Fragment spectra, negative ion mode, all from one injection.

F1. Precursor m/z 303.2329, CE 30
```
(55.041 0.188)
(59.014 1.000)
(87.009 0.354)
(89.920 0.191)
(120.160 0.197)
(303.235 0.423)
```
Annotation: The ion is C20H31O2-. A better scan would help confirm this. Estimated probability 0.93. The spectrum may be mixed. Retention time: 26.5 min.
Fragment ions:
- 303.235 C20H31O2- precursor
- 59.014 C2H3O2-

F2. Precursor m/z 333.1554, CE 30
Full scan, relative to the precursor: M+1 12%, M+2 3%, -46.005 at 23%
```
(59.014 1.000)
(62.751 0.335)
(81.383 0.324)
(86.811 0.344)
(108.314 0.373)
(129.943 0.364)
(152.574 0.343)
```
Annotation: The ion is C15H25O8-. A better scan would help confirm this. Much of the strong signal is not assigned to this ion. Retention time: 26.5 min.

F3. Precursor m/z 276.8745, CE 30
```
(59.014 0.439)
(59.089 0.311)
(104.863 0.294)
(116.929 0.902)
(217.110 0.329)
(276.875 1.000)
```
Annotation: Reads as inorganic or metal-containing ion. A better scan would help confirm this. Estimated probability 0.78. The spectrum may be mixed. Retention time: 26.5 min.

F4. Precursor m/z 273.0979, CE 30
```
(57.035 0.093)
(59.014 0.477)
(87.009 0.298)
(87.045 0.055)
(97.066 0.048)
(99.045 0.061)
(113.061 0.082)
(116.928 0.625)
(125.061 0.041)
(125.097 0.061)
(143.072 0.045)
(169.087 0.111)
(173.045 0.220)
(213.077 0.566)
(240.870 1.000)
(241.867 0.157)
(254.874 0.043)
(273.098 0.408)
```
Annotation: Best ion formula, uncertain: C12H17O7-. The spectrum may be mixed. Retention time: 26.5 min.

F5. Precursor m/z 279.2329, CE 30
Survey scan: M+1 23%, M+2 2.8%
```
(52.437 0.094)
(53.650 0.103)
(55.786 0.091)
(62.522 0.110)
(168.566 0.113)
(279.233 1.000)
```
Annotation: The ion is C18H31O2-. A better scan would help confirm this. Retention time: 26.5 min.

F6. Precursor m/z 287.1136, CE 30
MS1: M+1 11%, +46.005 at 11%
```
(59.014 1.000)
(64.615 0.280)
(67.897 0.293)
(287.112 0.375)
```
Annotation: The ion is C13H19O7-. A better scan would help confirm this. Estimated probability 0.94. Retention time: 26.5 min.
Fragment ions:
- 287.112 C13H19O7- precursor
- 59.014 C2H3O2-

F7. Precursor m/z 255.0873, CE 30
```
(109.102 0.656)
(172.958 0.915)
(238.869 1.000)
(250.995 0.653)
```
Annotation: Best ion formula, uncertain: C12H15O6-. A better scan would help confirm this. The spectrum may be mixed. Retention time: 26.5 min.

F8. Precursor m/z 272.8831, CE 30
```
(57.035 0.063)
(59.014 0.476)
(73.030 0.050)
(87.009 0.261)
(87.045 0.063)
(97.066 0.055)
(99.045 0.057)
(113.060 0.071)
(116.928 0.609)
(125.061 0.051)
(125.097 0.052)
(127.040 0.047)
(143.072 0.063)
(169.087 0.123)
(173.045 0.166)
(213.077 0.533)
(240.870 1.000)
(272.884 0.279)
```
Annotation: Unknown. The spectrum may be mixed. Retention time: 26.5 min.

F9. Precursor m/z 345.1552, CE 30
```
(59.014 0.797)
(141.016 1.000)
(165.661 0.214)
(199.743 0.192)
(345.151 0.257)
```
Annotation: The ion is C16H25O8-. A better scan would help confirm this. Much of the strong signal is not assigned to this ion. The spectrum may be mixed. Retention time: 26.5 min.

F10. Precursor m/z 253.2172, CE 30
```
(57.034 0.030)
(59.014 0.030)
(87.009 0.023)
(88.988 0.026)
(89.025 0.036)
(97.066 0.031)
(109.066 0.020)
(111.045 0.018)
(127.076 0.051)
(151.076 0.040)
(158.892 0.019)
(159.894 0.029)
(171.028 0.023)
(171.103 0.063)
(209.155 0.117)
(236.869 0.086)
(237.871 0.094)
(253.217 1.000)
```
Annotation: The ion is C16H29O2-. The spectrum may be mixed. Retention time: 26.5 min.

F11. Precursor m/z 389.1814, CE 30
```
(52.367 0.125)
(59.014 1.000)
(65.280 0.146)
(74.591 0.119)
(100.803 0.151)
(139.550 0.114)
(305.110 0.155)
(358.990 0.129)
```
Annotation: Best ion formula, uncertain: C18H29O9-. Estimated probability 0.85. The spectrum may be mixed. Retention time: 26.5 min.
Fragment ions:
- 59.014 C2H3O2-

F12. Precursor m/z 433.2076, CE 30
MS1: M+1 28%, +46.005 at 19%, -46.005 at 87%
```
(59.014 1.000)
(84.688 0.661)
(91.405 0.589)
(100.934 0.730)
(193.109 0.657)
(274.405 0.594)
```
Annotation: Best ion formula, uncertain: C20H33O10-. Much of the strong signal is not assigned to this ion. Retention time: 26.5 min.

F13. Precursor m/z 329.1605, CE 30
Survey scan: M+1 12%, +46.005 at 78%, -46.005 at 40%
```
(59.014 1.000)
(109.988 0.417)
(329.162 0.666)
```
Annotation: The ion is C16H25O7-. A better scan would help confirm this. Estimated probability 0.96. Retention time: 26.5 min.
Fragment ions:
- 329.162 C16H25O7- precursor
- 59.014 C2H3O2-

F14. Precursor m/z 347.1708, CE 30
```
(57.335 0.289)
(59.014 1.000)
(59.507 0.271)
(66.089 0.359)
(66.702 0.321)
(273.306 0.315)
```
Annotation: Best ion formula, uncertain: C16H27O8-. Much of the strong signal is not assigned to this ion. The spectrum may be mixed. Retention time: 26.5 min.

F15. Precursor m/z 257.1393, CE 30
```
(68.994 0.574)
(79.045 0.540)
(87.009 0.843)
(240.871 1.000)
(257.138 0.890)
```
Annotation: The ion is C13H21O5-. A better scan would help confirm this. The spectrum may be mixed. Retention time: 26.5 min.

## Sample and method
Sample origin: Caenorhabditis elegans
Instrument: Thermo Orbitrap ID-X Tribrid
Preparation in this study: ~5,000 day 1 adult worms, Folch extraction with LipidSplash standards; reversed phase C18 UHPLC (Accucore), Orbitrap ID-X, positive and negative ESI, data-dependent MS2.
Medium: NGM plates with OP50, 51 mM NaCl
Material: whole worms (day 1 adults)
Time: day 1 adult
Method: negative mode lipidomics, C18
Genotype: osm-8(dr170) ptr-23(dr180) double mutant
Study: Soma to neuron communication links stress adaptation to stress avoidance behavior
